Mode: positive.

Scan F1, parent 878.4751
[109.028,100.0] = C6H5O2+,
[127.039,74.4] = C6H7O3+,
[99.080,53.2] = C6H11O+,
[169.049,35.5] = C8H9O4+,
[71.085,34.2] = C5H11+,
[187.060,25.1] = C8H11O5+,
[285.133,22.0] = C14H21O6+,
[81.033,8.2] = C5H5O+,
[103.039,6.3] = C4H7O3+,
[139.039,5.3] = C7H7O3+,
[97.028,5.3] = C5H5O2+,
[145.049,4.6] = C6H9O4+,
[465.131,3.5],
[110.032,3.3],
[401.216,3.2],
[135.080,3.1],
[681.312,3.0],
[680.309,3.0],
[448.128,2.6],
[609.258,2.6],
[225.111,2.6],
[610.261,2.4]
-> Likely formula C42H68O18 ([M+NH4]+, ion C42H72NO18+). A better scan would help confirm this. Retention 8.6 min.

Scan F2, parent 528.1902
[528.190,100.0] = C29H24FN7NaO+ (precursor),
[118.086,11.2],
[287.029,6.0],
[334.110,5.5] = C18H13FN5O+ loss of C11H11N2Na,
[101.060,4.8],
[415.164,4.8],
[81.070,3.9] = C6H9+,
[435.129,3.8],
[95.086,3.8] = C7H11+,
[198.113,3.7],
[495.155,3.4],
[133.101,3.3] = C10H13+,
[109.101,3.1] = C8H13+,
[465.130,2.9],
[439.094,2.7],
[430.119,2.7],
[413.146,2.7],
[69.070,2.4] = C5H9+,
[154.049,2.4],
[107.085,2.4] = C8H11+,
[279.086,2.3] = C13H9N7O+•,
[414.149,2.3]
-> The ion is C29H24FN7NaO+. A better scan would help confirm this. Retention 8.4 min.

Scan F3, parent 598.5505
[200.164,100.0] = C11H22NO2+,
[598.551,95.8] = C35H72N3O4+ (precursor),
[382.367,7.5] = C24H48NO2+,
[182.154,5.9] = C11H20NO+,
[201.168,4.8],
[72.081,3.7],
[98.060,3.4],
[86.060,1.9],
[156.138,1.8],
[81.070,1.7],
[95.085,1.4],
[271.237,1.4],
[186.149,1.3],
[67.054,1.2],
[456.453,1.2],
[97.101,1.1]
-> Ion formula probably C35H72N3O4+. Retention 8.4 min.

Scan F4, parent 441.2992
[201.163,100.0] = C15H21+,
[315.231,60.5] = C21H31O2+ loss of C7H10O2,
[400.247,46.5],
[196.096,44.8],
[69.070,36.2] = C5H9+,
[149.132,30.7] = C11H17+,
[145.101,22.9] = C11H13+,
[382.236,22.8],
[107.085,21.7] = C8H11+,
[81.070,18.0] = C6H9+,
[178.086,17.2],
[105.070,17.0] = C8H9+,
[109.065,15.9] = C7H9O+,
[95.085,15.8] = C7H11+,
[60.045,15.3],
[332.185,14.4],
[83.085,14.2] = C6H11+,
[191.106,12.8] = C12H15O2+,
[93.070,12.5] = C7H9+,
[163.148,12.3] = C12H19+,
[121.101,12.3],
[109.101,11.0] = C8H13+
-> Likely formula C28H40O4 ([M+H]+, ion C28H41O4+). Retention 8.5 min.

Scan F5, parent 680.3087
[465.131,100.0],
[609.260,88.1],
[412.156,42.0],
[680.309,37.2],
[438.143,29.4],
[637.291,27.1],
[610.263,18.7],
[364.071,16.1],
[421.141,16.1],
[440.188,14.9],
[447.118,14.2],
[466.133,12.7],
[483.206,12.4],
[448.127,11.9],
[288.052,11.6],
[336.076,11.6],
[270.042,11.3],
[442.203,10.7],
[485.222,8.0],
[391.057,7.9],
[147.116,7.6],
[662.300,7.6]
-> By mass alone: 147.116 C11H15+. Retention 8.4 min.

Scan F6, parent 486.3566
[315.231,100.0] = C21H31O2+ loss of C9H17NO2,
[149.132,23.6] = C11H17+,
[69.070,20.5] = C5H9+,
[316.234,12.4],
[191.106,11.9] = C12H15O2+,
[109.065,11.4] = C7H9O+,
[83.085,8.4] = C6H11+,
[219.210,7.2] = C16H27+,
[125.132,6.9] = C9H17+,
[333.242,6.2] = C21H33O3+ loss of C9H15NO,
[95.085,6.1] = C7H11+,
[450.153,6.1],
[245.153,6.0] = C16H21O2+,
[107.085,5.1] = C8H11+,
[57.070,5.1] = C4H9+,
[422.158,4.5],
[93.070,4.3] = C7H9+,
[81.070,3.9],
[446.258,3.8],
[147.116,3.8],
[135.117,3.6],
[445.215,3.6]
-> Ion formula probably C30H48NO4+. This ion alone may not settle the call. Retention 8.5 min.

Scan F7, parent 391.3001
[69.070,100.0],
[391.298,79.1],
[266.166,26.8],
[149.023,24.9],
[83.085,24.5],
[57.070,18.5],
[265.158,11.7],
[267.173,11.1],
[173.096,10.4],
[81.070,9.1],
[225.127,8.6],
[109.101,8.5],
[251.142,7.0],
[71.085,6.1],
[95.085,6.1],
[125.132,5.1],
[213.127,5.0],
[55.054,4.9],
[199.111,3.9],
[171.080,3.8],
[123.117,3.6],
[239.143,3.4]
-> By mass alone: 125.132 C9H17+, 109.101 C8H13+, 95.085 C7H11+, 83.085 C6H11+, 81.070 C6H9+, 71.085 C5H11+, 69.070 C5H9+, 57.070 C4H9+. Retention 8.5 min.

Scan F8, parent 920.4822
[85.028,100.0] = C4H5O2+,
[99.080,58.6] = C6H11O+,
[71.085,27.1] = C5H11+,
[127.039,24.6] = C6H7O3+,
[211.060,21.7] = C10H11O5+,
[109.028,15.0] = C6H5O2+,
[285.133,10.8] = C14H21O6+,
[81.033,3.4],
[169.049,2.7],
[225.112,2.3],
[86.031,1.9],
[485.237,1.6],
[97.028,1.6],
[309.132,1.5],
[100.083,1.5],
[253.070,1.3],
[243.122,1.1]
-> Likely formula C44H70O19 ([M+NH4]+, ion C44H74NO19+). Retention 8.5 min.

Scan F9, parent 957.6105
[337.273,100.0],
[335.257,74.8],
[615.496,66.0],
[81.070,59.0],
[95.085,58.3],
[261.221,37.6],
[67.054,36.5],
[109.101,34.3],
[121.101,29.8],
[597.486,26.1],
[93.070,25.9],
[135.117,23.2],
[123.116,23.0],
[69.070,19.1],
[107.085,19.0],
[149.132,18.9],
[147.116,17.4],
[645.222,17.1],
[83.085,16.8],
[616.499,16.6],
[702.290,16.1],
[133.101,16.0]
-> By mass alone: 149.132 C11H17+, 147.116 C11H15+, 135.117 C10H15+, 133.101 C10H13+, 123.116 C9H15+, 109.101 C8H13+, 107.085 C8H11+, 95.085 C7H11+, 93.070 C7H9+, 83.085 C6H11+, 81.070 C6H9+, 69.070 C5H9+, 67.054 C5H7+. Retention 8.5 min.

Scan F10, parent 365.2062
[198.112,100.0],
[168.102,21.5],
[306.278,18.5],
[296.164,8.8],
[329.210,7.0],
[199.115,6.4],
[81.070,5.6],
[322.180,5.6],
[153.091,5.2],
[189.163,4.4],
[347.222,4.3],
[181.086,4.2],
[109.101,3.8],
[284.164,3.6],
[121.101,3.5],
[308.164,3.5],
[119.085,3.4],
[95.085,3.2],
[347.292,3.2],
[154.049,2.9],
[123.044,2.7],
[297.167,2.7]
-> By mass alone: 81.070 C6H9+. Candidate ion formulas, none certain: C19H29N2O5+ 0.22. Retention 8.4 min.

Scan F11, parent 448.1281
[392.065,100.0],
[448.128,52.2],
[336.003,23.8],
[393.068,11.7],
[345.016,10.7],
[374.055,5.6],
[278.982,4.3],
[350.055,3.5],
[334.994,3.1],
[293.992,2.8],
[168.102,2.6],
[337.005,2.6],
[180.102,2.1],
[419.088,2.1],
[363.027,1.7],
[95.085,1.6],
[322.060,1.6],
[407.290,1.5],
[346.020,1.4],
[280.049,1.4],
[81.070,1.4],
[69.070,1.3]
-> Reads as metal adduct ion. Retention 8.6 min.

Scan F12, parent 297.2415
[256.263,100.0],
[95.085,30.8] = C7H11+,
[81.070,24.7] = C6H9+,
[83.085,21.2] = C6H11+,
[71.085,20.5] = C5H11+,
[69.070,20.0] = C5H9+,
[279.231,18.8] = C18H31O2+ loss of H2O,
[97.101,18.7] = C7H13+,
[109.101,15.4] = C8H13+ loss of C10H20O3,
[57.070,14.8] = C4H9+,
[67.054,13.8] = C5H7+,
[99.080,13.6] = C6H11O+ loss of C12H22O2,
[135.117,12.8] = C10H15+ loss of C8H18O3,
[121.101,12.6],
[107.085,11.5] = C8H11+ loss of C10H22O3,
[93.070,8.6] = C7H9+,
[123.117,8.3] = C9H15+ loss of C9H18O3,
[147.117,8.2] = C11H15+ loss of C7H18O3,
[149.132,8.1] = C11H17+ loss of C7H16O3,
[55.054,7.9] = C4H7+,
[257.266,7.7],
[111.117,7.3] = C8H15+ loss of C10H18O3
-> The ion is C18H33O3+. Retention 8.4 min.

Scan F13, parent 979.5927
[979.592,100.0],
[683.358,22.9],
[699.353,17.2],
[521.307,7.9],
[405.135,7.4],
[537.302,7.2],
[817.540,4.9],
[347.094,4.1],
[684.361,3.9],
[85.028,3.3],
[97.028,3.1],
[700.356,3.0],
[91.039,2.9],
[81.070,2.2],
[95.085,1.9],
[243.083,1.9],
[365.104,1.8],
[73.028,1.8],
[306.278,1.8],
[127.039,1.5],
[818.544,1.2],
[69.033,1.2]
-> Precursor loses C6H10O5 to 817.540. By mass alone: 127.039 C6H7O3+, 97.028 C5H5O2+, 95.085 C7H11+, 91.039 C3H7O3+, 85.028 C4H5O2+, 81.070 C6H9+, 73.028 C3H5O2+, 69.033 C4H5O+. Retention 8.4 min.

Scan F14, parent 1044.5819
[135.080,100.0] = C9H11O+,
[191.106,35.9] = C12H15O2+,
[173.096,30.1] = C12H13O+,
[325.179,20.6] = C21H25O3+,
[107.049,11.2] = C7H7O+,
[309.205,8.7] = C18H29O4+,
[133.064,8.1] = C9H9O+,
[457.236,6.3] = C30H33O4+,
[147.080,4.0],
[267.137,3.8],
[136.083,3.7],
[161.096,3.5],
[741.376,3.3],
[475.246,3.3],
[285.148,3.2],
[609.321,3.0],
[327.194,3.0],
[175.111,3.0],
[419.220,2.7],
[101.059,2.6],
[145.064,2.1],
[253.143,1.9]
-> Likely formula C63H78O12 ([M+NH4]+, ion C63H82NO12+). Retention 8.6 min.

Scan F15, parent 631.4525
[631.452,100.0] = C36H64NaO7+ (precursor),
[351.213,25.9] = C18H32NaO5+,
[353.229,24.1] = C18H34NaO5+,
[195.099,5.6] = C9H16NaO3+,
[81.070,3.9] = C6H9+,
[95.085,3.8] = C7H11+,
[309.278,3.5] = C20H37O2+,
[352.217,3.0],
[279.156,2.8] = C14H24NaO4+,
[67.054,2.4] = C5H7+,
[354.233,2.1],
[333.203,2.1] = C18H30NaO4+,
[93.070,2.1] = C7H9+,
[281.135,2.0] = C13H22NaO5+,
[335.219,2.0] = C18H32NaO4+,
[109.101,1.9] = C8H13+,
[121.101,1.8],
[107.085,1.6] = C8H11+,
[69.070,1.5] = C5H9+,
[613.443,1.5] = C36H62NaO6+ loss of H2O,
[277.216,1.4] = C18H29O2+,
[135.117,1.3] = C10H15+
-> Ion formula probably C36H64NaO7+. A better scan would help confirm this. Retention 8.4 min.

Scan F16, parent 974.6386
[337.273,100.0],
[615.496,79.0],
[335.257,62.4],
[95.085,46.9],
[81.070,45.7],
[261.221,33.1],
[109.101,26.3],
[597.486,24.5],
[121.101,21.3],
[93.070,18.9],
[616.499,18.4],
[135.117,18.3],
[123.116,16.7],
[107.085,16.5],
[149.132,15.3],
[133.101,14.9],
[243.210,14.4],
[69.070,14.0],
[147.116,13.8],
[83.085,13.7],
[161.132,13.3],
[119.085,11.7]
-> By mass alone: 161.132 C12H17+, 149.132 C11H17+, 147.116 C11H15+, 135.117 C10H15+, 133.101 C10H13+, 123.116 C9H15+, 119.085 C9H11+, 109.101 C8H13+, 107.085 C8H11+, 95.085 C7H11+, 93.070 C7H9+, 83.085 C6H11+, 81.070 C6H9+, 69.070 C5H9+. Retention 8.4 min.

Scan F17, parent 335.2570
[335.257,100.0] = C21H35O3+ (precursor),
[179.143,48.3] = C12H19O+ loss of C9H16O2,
[123.080,16.4] = C8H11O+,
[229.959,16.2],
[257.080,11.4],
[95.085,9.7] = C7H11+,
[313.068,9.3],
[279.195,8.3] = C17H27O3+ loss of C4H8,
[303.231,7.5] = C20H31O2+ loss of CH4O,
[81.070,6.7] = C6H9+,
[109.101,5.8] = C8H13+,
[295.058,5.8],
[238.995,5.7],
[137.096,5.2] = C9H13O+ loss of C12H22O2,
[121.101,5.0],
[69.070,4.1] = C5H9+,
[119.085,4.0] = C9H11+,
[71.085,3.6] = C5H11+,
[93.070,3.5] = C7H9+,
[180.146,3.4],
[67.054,3.2] = C5H7+,
[107.085,3.1] = C8H11+
-> Ion formula probably C21H35O3+. This ion alone may not settle the call. Retention 8.6 min.

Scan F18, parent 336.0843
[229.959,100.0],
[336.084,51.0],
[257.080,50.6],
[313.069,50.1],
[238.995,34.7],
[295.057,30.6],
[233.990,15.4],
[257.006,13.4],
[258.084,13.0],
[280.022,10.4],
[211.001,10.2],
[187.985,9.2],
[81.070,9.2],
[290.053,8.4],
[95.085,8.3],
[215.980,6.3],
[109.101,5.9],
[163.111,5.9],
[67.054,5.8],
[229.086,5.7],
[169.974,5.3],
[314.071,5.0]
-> Precursor loses C4H8 to 280.022. By mass alone: 109.101 C8H13+, 95.085 C7H11+, 81.070 C6H9+, 67.054 C5H7+. Retention 8.4 min.

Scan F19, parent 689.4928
[689.494,100.0] = C39H70NaO8+ (precursor),
[353.229,49.6] = C18H34NaO5+,
[409.255,12.1] = C21H38NaO6+,
[337.273,6.8] = C21H37O3+,
[354.232,4.8],
[95.085,3.8] = C7H11+,
[81.070,3.6] = C6H9+,
[67.054,2.6] = C5H7+,
[69.070,2.1] = C5H9+,
[109.101,1.9],
[83.085,1.9],
[337.234,1.8],
[97.101,1.3],
[410.258,1.3],
[93.070,1.2],
[107.085,1.1],
[351.213,1.1],
[123.117,1.1],
[121.101,0.9],
[55.054,0.9],
[335.219,0.8],
[133.101,0.8]
-> Ion formula probably C39H70NaO8+. This ion alone may not settle the call. Retention 8.6 min.

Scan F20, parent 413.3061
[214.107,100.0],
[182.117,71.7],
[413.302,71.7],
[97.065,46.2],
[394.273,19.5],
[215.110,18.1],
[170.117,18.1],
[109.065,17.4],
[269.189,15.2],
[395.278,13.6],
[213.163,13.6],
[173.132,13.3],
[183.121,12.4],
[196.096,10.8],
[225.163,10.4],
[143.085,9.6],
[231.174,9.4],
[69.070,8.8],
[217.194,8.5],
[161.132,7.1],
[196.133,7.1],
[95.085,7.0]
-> Ion formula probably C27H41O3+. Much of the strong signal is not assigned to this ion. Retention 8.4 min.

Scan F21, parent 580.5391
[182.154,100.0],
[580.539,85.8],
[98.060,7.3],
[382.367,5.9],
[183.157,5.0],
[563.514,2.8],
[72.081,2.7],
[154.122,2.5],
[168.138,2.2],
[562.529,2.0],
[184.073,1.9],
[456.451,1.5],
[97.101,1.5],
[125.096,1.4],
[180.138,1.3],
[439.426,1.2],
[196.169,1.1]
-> Candidate ion formulas, none certain: C35H70N3O3+ 0.89. Top candidate: [M+H]+ of C35H69N3O3. Assuming C35H70N3O3+: main product ions: 382.367 C24H48NO2+, 182.154 C11H20NO+, 98.060 C5H8NO+. Retention 8.5 min.

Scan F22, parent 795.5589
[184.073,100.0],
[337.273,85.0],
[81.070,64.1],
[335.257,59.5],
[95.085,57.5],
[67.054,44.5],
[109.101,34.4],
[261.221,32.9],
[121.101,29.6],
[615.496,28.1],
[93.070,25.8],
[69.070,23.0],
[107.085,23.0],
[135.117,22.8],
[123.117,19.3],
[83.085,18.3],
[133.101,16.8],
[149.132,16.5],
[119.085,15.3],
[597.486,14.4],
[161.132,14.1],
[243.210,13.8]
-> Precursor loses C6H12O6 to 615.496. By mass alone: 161.132 C12H17+, 149.132 C11H17+, 135.117 C10H15+, 133.101 C10H13+, 123.117 C9H15+, 119.085 C9H11+, 109.101 C8H13+, 107.085 C8H11+, 95.085 C7H11+, 93.070 C7H9+, 83.085 C6H11+, 81.070 C6H9+, 69.070 C5H9+, 67.054 C5H7+. Retention 8.5 min.

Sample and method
Organism or sample type: Alternaria
Mass spectrometer: Q Exactive
Run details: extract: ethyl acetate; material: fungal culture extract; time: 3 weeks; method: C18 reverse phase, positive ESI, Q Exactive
Data set: Chemical and Genetic Fungal Diversity
